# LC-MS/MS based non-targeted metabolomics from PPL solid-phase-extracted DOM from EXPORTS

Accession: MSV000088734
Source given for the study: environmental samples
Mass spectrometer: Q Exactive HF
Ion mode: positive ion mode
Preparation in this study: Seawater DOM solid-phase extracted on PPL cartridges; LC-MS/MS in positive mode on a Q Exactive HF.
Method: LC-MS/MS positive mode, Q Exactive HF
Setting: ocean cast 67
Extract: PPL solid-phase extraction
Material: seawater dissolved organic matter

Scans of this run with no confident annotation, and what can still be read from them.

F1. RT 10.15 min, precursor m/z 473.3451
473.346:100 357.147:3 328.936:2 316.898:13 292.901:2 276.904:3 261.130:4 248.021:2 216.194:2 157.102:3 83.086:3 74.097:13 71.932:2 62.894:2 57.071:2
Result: Best ion formula, uncertain: C24H50NaO7+.

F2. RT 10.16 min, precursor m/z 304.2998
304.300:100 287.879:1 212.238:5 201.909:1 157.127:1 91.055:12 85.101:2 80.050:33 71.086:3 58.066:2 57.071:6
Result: [M]+ of C21H38N; a weak lead is Benzododecinium, CCCCCCCCCCCC[N+](C)(C)Cc1ccccc1 or something close to it.
Chance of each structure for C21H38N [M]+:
  0.70 Benzododecinium, CCCCCCCCCCCC[N+](C)(C)Cc1ccccc1
  0.06 Cetylpyridinium, CCCCCCCCCCCCCCCC[n+]1ccccc1
  0.24 something else
Peak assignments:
  57.071: C4H9+
  58.066: C3H8N+
  71.086: C5H11+
  80.050: C5H6N+
  85.101: C6H13+
  91.055: C7H7+
  212.238: C14H30N+
  304.300: C21H38N+ precursor

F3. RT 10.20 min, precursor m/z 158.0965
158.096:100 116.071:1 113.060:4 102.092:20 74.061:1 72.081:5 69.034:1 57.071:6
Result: Formula: undetermined. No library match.

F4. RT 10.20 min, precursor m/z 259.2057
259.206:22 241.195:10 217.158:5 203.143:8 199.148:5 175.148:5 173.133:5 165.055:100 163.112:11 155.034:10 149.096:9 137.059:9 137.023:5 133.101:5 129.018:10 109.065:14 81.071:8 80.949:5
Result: Best ion formula, uncertain: C18H27O+. Much of the strong signal is not assigned to this ion.

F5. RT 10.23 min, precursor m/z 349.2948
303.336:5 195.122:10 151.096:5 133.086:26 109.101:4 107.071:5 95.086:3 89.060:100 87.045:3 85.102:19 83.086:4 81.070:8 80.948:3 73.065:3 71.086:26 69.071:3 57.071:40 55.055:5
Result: [M+H]+ of C19H40O5; probably 2-[2-[2-(2-undecoxyethoxy)ethoxy]ethoxy]ethanol, CCCCCCCCCCCOCCOCCOCCOCCO or a near isomer. Class: Organooxygen compounds.
Chance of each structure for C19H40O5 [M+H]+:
  0.70 2-[2-[2-(2-undecoxyethoxy)ethoxy]ethoxy]ethanol, CCCCCCCCCCCOCCOCCOCCOCCO
  0.30 something else
Peak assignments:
  55.055: C4H7+
  57.071: C4H9+
  71.086: C5H11+
  81.070: C6H9+
  85.102: C6H13+
  107.071: C4H11O3+
  151.096: C6H15O4+

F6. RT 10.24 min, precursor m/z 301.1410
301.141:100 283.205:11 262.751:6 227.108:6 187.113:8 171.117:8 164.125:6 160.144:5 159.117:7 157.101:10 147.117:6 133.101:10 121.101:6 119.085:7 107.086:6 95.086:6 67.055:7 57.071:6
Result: C16H22NaO4+; most likely C16H22O4 as [M+Na]+. No structure assigned. A better scan would help confirm this.
Chance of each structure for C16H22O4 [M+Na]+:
  0.17 Dibutyl terephthalate, CCCCOC(=O)c1ccc(C(=O)OCCCC)cc1
  0.83 something else
Peak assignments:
  57.071: C4H9+
  67.055: C5H7+
  95.086: C7H11+
  107.086: C8H11+
  119.085: C9H11+
  121.101: C9H13+
  133.101: C10H13+
  147.117: C11H15+
  157.101: C12H13+
  159.117: C12H15+
  171.117: C13H15+
  227.108: C15H15O2+
  301.141: C16H22NaO4+ precursor

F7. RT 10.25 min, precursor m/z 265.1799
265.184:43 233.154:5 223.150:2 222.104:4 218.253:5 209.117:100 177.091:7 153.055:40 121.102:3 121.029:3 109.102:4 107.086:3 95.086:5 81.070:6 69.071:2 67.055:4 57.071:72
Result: [M+H]+ of C16H24O3; best candidate, uncertain: Methyl 3,5-di-tert-butyl-4-hydroxybenzoate, COC(=O)c1cc(C(C)(C)C)c(O)c(C(C)(C)C)c1. Class: Benzene and substituted derivatives.
Chance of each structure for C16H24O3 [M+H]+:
  0.52 Methyl 3,5-di-tert-butyl-4-hydroxybenzoate, COC(=O)c1cc(C(C)(C)C)c(O)c(C(C)(C)C)c1
  0.48 something else
Peak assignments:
  57.071: C4H9+
  81.070: C6H9+
  95.086: C7H11+
  153.055: C8H9O3+
  177.091: C11H13O2+
  209.117: C12H17O3+
  233.154: C15H21O2+
  265.184: C16H25O3+ precursor

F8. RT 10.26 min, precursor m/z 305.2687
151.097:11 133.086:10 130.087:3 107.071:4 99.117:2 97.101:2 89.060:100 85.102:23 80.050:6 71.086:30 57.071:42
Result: [M+H]+ of C17H36O4; probably 2-[2-(2-undecoxyethoxy)ethoxy]ethanol, CCCCCCCCCCCOCCOCCOCCO or a near isomer. Class: Organooxygen compounds.
Chance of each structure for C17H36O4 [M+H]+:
  0.71 2-[2-(2-undecoxyethoxy)ethoxy]ethanol, CCCCCCCCCCCOCCOCCOCCO
  0.04 2-[2-[2-(2-methyldecoxy)ethoxy]ethoxy]ethanol, CCCCCCCCC(C)COCCOCCOCCO
  0.25 something else
Peak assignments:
  57.071: C4H9+
  71.086: C5H11+
  85.102: C6H13+
  107.071: C4H11O3+
  151.097: C6H15O4+

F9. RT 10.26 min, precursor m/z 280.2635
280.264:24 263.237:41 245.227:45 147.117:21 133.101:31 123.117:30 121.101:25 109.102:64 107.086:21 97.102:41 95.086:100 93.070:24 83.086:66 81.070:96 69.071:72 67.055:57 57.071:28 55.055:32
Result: A weak lead: FA 18:2 amide, C18H33NO, [M+H]+.
Peak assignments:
  55.055: C4H7+
  57.071: C4H9+
  67.055: C5H7+
  69.071: C5H9+
  81.070: C6H9+
  83.086: C6H11+
  93.070: C7H9+
  95.086: C7H11+
  97.102: C7H13+
  107.086: C8H11+
  109.102: C8H13+
  121.101: C9H13+
  123.117: C9H15+
  133.101: C10H13+
  147.117: C11H15+
  245.227: C18H29+
  263.237: C18H31O+
  280.264: C18H34NO+ precursor

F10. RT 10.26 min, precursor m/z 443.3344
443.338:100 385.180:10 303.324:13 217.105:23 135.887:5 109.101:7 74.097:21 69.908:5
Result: Fragments with one fitting formula: 109.101 C8H13+, 74.097 C4H12N+. Formula: undetermined. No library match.

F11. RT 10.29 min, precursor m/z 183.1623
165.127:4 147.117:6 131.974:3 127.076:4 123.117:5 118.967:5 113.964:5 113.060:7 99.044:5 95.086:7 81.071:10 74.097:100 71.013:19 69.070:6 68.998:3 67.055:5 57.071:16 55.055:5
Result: Fragments with one fitting formula: 74.097 C4H12N+. Formula: undetermined. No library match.

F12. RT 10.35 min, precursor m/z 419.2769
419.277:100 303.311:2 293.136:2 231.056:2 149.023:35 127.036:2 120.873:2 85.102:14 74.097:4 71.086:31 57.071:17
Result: Fragments with one fitting formula: 149.023 C8H5O3+, 85.102 C6H13+, 74.097 C4H12N+, 71.086 C5H11+. Formula: undetermined. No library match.

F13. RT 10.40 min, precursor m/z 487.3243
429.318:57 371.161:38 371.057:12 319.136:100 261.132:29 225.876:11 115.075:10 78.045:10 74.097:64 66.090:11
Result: Ion formula C24H48NaO8+; adduct and structure open.

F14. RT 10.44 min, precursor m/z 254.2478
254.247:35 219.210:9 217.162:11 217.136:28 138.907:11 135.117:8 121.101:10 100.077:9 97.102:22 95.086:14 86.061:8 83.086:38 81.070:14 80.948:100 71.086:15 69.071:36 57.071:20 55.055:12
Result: Ion formula C16H32NO+; adduct and structure open.
Peak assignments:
  55.055: C4H7+
  57.071: C4H9+
  69.071: C5H9+
  71.086: C5H11+
  81.070: C6H9+
  83.086: C6H11+
  86.061: C4H8NO+
  95.086: C7H11+
  97.102: C7H13+
  100.077: C5H10NO+
  121.101: C9H13+
  135.117: C10H15+
  254.247: C16H32NO+ precursor

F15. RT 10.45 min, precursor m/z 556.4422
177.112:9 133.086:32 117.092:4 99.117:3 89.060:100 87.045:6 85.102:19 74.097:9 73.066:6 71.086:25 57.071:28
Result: [M+NH4]+ of C28H58O9; probably Octaethylene glycol monododecyl ether, CCCCCCCCCCCCOCCOCCOCCOCCOCCOCCOCCOCCO or a near isomer. Class: Organooxygen compounds.
Chance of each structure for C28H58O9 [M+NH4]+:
  0.74 Octaethylene glycol monododecyl ether, CCCCCCCCCCCCOCCOCCOCCOCCOCCOCCOCCOCCO
  0.26 something else
Peak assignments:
  57.071: C4H9+
  71.086: C5H11+
  73.066: C4H9O+
  85.102: C6H13+
  87.045: C4H7O2+
  89.060: C4H9O2+
  117.092: C6H13O2+
  133.086: C6H13O3+
  177.112: C8H17O4+

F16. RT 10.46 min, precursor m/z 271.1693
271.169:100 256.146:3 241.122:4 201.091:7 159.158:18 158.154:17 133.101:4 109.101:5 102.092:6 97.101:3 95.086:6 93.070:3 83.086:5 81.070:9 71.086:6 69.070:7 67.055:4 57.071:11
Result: Best ion formula, uncertain: C18H23O2+.
Peak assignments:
  57.071: C4H9+
  67.055: C5H7+
  69.070: C5H9+
  71.086: C5H11+
  81.070: C6H9+
  83.086: C6H11+
  93.070: C7H9+
  95.086: C7H11+
  97.101: C7H13+
  109.101: C8H13+
  133.101: C10H13+
  201.091: C13H13O2+
  271.169: C18H23O2+ precursor

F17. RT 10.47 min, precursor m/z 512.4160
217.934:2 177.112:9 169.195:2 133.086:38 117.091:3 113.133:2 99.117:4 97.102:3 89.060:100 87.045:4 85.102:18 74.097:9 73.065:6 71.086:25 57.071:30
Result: [M+NH4]+ of C26H54O8; a weak lead is Dodecylheptaglycol, CCCCCCCCCCCCOCCOCCOCCOCCOCCOCCOCCO or something close to it. Class: Organooxygen compounds.
Chance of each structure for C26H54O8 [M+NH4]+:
  0.53 Dodecylheptaglycol, CCCCCCCCCCCCOCCOCCOCCOCCOCCOCCOCCO
  0.47 something else
Peak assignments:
  57.071: C4H9+
  71.086: C5H11+
  73.065: C4H9O+
  85.102: C6H13+
  87.045: C4H7O2+
  89.060: C4H9O2+
  99.117: C7H15+
  133.086: C6H13O3+
  177.112: C8H17O4+

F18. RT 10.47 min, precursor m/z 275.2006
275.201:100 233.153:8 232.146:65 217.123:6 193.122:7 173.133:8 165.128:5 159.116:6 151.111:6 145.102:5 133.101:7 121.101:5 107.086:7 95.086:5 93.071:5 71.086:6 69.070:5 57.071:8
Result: Best ion formula, uncertain: C18H27O2+.
Peak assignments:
  57.071: C4H9+
  69.070: C5H9+
  71.086: C5H11+
  93.071: C7H9+
  95.086: C7H11+
  107.086: C8H11+
  121.101: C9H13+
  133.101: C10H13+
  145.102: C11H13+
  165.128: C11H17O+
  173.133: C13H17+
  217.123: C14H17O2+
  232.146: C15H20O2+•
  233.153: C15H21O2+
  275.201: C18H27O2+ precursor

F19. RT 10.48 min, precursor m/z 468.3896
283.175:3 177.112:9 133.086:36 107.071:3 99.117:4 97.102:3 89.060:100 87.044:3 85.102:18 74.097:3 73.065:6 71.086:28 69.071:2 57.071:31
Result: [M+NH4]+ of C24H50O7; a weak lead is Hexaethylene glycol monododecyl ether, CCCCCCCCCCCCOCCOCCOCCOCCOCCOCCO or something close to it. Class: Organooxygen compounds.
Chance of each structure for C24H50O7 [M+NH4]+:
  0.57 Hexaethylene glycol monododecyl ether, CCCCCCCCCCCCOCCOCCOCCOCCOCCOCCO
  0.43 something else
Peak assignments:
  57.071: C4H9+
  71.086: C5H11+
  73.065: C4H9O+
  85.102: C6H13+

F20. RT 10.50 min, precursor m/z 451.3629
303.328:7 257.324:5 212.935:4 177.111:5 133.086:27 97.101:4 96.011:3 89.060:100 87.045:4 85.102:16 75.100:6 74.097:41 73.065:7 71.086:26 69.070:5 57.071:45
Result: [M+H]+ of C24H50O7; a weak lead is Hexaethylene glycol monododecyl ether, CCCCCCCCCCCCOCCOCCOCCOCCOCCOCCO or something close to it. Class: Organooxygen compounds.
Chance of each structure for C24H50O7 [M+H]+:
  0.54 Hexaethylene glycol monododecyl ether, CCCCCCCCCCCCOCCOCCOCCOCCOCCOCCO
  0.46 something else
Peak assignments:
  57.071: C4H9+
  69.070: C5H9+
  71.086: C5H11+
  73.065: C4H9O+
  85.102: C6H13+
  87.045: C4H7O2+

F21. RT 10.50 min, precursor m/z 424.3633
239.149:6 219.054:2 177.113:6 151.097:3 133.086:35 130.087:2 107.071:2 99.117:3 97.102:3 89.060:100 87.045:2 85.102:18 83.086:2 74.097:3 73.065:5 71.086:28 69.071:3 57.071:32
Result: [M+NH4]+ of C22H46O6; a weak lead is Laureth-5, CCCCCCCCCCCCOCCOCCOCCOCCOCCO or something close to it. Class: Organooxygen compounds.
Chance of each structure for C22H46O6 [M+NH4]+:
  0.69 Laureth-5, CCCCCCCCCCCCOCCOCCOCCOCCOCCO
  0.07 CCCCCC(C)CCCCCOCCOCCOCCOCCOCCO
  0.06 CCCCCCCCC(C)CCOCCOCCOCCOCCOCCO
  0.03 CCCCCCC(C)CCCCOCCOCCOCCOCCOCCO
  0.15 something else
Peak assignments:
  57.071: C4H9+
  71.086: C5H11+
  73.065: C4H9O+
  85.102: C6H13+
  239.149: C10H23O6+

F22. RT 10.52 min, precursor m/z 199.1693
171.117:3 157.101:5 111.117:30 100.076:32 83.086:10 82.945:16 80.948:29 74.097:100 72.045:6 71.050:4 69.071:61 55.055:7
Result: Ion formula C12H23O2+; adduct and structure open. Much of the strong signal is not assigned to this ion.

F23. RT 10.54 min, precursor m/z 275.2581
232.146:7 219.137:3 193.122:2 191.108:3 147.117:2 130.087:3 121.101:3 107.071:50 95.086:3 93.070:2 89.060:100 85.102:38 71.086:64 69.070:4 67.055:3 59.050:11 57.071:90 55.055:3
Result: [M+H]+ of C16H34O3; probably 2-(2-dodecoxyethoxy)ethanol, CCCCCCCCCCCCOCCOCCO or a near isomer. Class: Organooxygen compounds.
Chance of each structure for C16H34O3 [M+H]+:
  0.77 2-(2-dodecoxyethoxy)ethanol, CCCCCCCCCCCCOCCOCCO
  0.23 something else
Peak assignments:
  57.071: C4H9+
  59.050: C3H7O+
  71.086: C5H11+
  85.102: C6H13+
  107.071: C4H11O3+

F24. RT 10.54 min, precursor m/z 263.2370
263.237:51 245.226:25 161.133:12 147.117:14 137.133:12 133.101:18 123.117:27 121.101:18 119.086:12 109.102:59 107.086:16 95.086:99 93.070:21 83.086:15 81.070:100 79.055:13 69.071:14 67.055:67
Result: Ion formula C18H31O+; adduct and structure open. Class: Fatty Acyls.
Peak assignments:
  67.055: C5H7+
  69.071: C5H9+
  79.055: C6H7+
  81.070: C6H9+
  83.086: C6H11+
  93.070: C7H9+
  95.086: C7H11+
  107.086: C8H11+
  109.102: C8H13+
  119.086: C9H11+
  121.101: C9H13+
  123.117: C9H15+
  133.101: C10H13+
  137.133: C10H17+
  147.117: C11H15+
  161.133: C12H17+
  245.226: C18H29+
  263.237: C18H31O+ precursor

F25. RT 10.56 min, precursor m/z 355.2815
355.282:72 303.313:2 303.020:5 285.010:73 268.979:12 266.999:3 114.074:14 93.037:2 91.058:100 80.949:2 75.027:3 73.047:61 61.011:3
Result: Reads as siloxane background ion.
